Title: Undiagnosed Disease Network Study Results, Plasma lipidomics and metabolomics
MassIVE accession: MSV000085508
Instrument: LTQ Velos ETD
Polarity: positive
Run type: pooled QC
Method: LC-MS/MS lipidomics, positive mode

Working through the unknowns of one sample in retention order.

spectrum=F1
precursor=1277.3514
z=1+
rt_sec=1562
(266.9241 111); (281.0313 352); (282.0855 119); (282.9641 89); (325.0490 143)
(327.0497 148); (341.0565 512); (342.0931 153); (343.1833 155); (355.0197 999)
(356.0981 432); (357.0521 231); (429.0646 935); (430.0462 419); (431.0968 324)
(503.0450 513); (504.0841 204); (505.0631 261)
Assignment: Likely siloxane background ion. A better scan would help confirm this. Estimated probability 0.93.

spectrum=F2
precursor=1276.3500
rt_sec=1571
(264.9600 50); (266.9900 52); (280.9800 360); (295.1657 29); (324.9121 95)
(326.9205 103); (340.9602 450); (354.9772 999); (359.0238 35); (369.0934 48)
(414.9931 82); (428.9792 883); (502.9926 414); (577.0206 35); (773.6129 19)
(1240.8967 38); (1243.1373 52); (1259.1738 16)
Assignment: Likely siloxane background ion. A better scan would help confirm this. Estimated probability 0.93.

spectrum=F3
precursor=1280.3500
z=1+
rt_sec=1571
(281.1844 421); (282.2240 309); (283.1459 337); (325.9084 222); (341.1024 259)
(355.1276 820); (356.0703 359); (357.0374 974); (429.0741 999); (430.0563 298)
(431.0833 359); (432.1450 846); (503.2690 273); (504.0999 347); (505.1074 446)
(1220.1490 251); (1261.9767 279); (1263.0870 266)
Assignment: Likely siloxane background ion. A better scan would help confirm this. Estimated probability 0.93.

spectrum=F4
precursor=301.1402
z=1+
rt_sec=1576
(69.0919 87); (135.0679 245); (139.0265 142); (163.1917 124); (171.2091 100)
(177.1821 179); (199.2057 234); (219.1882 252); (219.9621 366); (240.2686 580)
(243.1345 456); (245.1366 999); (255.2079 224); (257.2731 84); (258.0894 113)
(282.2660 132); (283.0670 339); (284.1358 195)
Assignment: Tentative composition C16H22NaO4+. A better scan would help confirm this.

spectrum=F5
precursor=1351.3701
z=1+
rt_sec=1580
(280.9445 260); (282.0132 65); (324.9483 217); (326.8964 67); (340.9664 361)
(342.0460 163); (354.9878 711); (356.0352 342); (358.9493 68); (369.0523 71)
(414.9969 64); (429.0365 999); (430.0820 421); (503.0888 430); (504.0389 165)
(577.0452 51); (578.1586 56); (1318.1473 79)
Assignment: Likely siloxane background ion. A better scan would help confirm this. Estimated probability 0.93.

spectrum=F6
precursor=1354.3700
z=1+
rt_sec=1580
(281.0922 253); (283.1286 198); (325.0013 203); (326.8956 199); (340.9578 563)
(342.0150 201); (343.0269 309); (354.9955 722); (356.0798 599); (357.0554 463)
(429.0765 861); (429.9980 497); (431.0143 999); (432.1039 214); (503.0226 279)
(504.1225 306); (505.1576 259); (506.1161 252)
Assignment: Likely siloxane background ion. A better scan would help confirm this. Estimated probability 0.93.

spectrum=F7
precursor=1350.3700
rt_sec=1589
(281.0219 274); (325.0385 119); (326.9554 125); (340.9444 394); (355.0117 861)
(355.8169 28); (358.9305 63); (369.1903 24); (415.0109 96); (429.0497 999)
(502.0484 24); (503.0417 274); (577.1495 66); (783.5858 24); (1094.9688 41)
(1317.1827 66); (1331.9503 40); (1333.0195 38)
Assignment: Likely siloxane background ion. A better scan would help confirm this. Estimated probability 0.93.

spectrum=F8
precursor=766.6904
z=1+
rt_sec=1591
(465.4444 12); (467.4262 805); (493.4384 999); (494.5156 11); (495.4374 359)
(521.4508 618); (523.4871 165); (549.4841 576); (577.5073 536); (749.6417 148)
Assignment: Ion formula C47H92NO6+; adduct and structure open.

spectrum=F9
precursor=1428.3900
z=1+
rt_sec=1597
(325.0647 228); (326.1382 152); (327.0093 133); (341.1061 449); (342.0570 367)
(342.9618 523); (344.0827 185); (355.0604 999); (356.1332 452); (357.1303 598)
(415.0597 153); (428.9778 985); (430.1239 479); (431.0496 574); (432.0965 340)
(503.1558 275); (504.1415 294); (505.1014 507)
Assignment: Likely siloxane background ion. A better scan would help confirm this. Estimated probability 0.93.

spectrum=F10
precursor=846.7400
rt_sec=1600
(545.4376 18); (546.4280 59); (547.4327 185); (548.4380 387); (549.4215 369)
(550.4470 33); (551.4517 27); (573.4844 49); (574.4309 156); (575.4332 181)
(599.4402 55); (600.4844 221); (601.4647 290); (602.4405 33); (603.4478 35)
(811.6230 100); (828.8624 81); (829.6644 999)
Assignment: Tentative composition C53H98NO6+. What was isolated is the M+2 isotope of that ion.

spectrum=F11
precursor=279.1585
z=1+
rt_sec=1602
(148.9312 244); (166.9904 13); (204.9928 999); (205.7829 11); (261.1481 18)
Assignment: Tentative composition C16H23O4+. Much of the strong signal is not assigned to this ion.

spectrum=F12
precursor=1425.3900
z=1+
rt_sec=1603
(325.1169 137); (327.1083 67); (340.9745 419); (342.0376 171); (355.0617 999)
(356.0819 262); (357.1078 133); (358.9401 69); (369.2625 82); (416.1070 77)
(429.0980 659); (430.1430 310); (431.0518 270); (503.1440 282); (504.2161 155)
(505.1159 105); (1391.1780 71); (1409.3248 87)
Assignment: Likely siloxane background ion. A better scan would help confirm this. Estimated probability 0.93.

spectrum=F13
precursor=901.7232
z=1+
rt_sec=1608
(95.0853 12) (C7H11+); (109.1010 10) (C8H13+); (121.1011 8); (123.1167 7); (135.1167 7)
(149.1325 6); (263.2368 15) (C18H31O+); (303.2289 11) (C18H32NaO2+); (597.4874 34); (599.5031 154)
(600.5089 6); (601.5190 43); (619.4699 54); (621.4857 217); (622.4879 10)
(623.5010 48); (901.7242 999) (C57H98NaO6+ precursor)
Assignment: Tentative composition C57H98NaO6+.

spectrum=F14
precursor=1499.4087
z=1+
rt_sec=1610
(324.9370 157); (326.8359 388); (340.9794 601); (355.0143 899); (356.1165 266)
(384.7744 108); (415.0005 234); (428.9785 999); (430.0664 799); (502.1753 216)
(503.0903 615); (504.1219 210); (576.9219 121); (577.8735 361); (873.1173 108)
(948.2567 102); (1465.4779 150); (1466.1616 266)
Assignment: Likely siloxane background ion. A better scan would help confirm this. Estimated probability 0.93.

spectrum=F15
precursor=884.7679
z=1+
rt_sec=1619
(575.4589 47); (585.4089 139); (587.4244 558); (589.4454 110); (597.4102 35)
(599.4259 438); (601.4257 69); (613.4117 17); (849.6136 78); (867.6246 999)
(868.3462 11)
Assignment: Tentative composition C56H102NO6+. Much of the strong signal is not assigned to this ion.

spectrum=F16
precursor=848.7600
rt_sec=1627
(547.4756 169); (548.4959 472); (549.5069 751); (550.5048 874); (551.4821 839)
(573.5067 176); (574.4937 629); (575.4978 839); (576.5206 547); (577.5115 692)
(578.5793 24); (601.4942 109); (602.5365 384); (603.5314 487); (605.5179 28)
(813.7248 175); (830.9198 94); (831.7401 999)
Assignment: Tentative composition C53H100NO6+. What was isolated is the M+2 isotope of that ion.

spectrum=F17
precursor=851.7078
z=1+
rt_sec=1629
(547.4933 39) (C32H67O6+); (549.4482 103) (C32H62NaO5+); (551.4952 15); (569.4518 312) (C35H62NaO4+); (570.5454 25)
(571.4704 701); (572.4620 37); (573.4763 77); (575.4883 69); (577.5141 16)
(595.4699 642) (C37H64NaO4+); (596.6208 34); (597.4750 534); (598.4410 27); (601.4778 44) (C36H66NaO5+)
(623.5010 366) (C39H68NaO4+); (624.6031 14); (851.7205 999)
Assignment: Tentative composition C53H96NaO6+.

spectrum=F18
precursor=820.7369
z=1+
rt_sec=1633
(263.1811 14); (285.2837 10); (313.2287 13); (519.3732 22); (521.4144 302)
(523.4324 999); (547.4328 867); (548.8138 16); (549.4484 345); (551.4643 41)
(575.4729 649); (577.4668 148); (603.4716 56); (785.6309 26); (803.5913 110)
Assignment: Ion formula C51H98NO6+; adduct and structure open. A better scan would help confirm this. Much of the strong signal is not assigned to this ion.

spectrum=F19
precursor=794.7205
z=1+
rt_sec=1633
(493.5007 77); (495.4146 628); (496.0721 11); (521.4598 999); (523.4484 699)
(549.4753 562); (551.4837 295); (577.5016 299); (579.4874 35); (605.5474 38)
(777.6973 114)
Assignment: Tentative composition C49H96NO6+.

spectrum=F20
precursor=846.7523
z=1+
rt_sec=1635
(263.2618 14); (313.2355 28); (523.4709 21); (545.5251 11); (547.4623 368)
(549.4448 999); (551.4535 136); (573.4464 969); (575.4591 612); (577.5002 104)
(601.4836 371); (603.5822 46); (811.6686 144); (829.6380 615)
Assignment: Ion formula C53H100NO6+; adduct and structure open. A better scan would help confirm this. Much of the strong signal is not assigned to this ion.

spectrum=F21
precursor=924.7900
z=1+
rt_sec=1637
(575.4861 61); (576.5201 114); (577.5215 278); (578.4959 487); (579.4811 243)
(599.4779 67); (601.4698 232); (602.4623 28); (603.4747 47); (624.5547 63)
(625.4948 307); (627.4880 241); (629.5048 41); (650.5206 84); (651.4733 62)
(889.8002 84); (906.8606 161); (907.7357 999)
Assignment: Ion formula C59H104NO6+; adduct and structure open. What was isolated is the M+2 isotope of that ion.

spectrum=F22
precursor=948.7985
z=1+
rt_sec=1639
(293.2032 22); (311.1937 36); (313.3220 21); (339.2585 56); (575.4857 16)
(599.5415 12); (601.4791 278); (603.4960 999) (C38H67O5+); (623.5095 14); (625.4630 125)
(627.4877 169) (C39H65NO5+•); (629.5374 22); (647.4612 25); (649.4694 242) (C41H63NO5+•); (651.4793 45)
(675.4865 41); (913.7310 39); (931.7429 420)
Assignment: Tentative composition C61H106NO6+. Class: Glycerolipids. Estimated probability 0.80.

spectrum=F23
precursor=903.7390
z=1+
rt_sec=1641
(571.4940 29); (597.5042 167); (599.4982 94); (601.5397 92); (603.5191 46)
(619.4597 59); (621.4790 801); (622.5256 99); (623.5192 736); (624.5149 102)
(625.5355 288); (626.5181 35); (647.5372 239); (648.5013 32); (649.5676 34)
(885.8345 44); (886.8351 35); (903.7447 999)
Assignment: Ion formula C57H100NaO6+; adduct and structure open. A better scan would help confirm this.

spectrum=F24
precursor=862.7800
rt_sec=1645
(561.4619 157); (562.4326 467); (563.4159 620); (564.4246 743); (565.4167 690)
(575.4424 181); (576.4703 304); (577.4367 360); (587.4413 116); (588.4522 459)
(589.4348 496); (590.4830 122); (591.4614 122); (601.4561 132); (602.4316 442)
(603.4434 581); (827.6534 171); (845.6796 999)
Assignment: Tentative composition C54H104NO6+. A better scan would help confirm this. Much of the strong signal is not assigned to this ion.

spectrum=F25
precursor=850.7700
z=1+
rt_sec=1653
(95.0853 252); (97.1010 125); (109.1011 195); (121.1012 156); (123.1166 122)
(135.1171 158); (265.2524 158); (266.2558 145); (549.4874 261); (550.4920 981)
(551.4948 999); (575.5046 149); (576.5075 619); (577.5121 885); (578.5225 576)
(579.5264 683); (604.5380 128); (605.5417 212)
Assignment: Small ions: 135.1171 C10H15+, 123.1166 C9H15+, 121.1012 C9H13+, 109.1011 C8H13+, 97.1010 C7H13+, 95.0853 C7H11+.
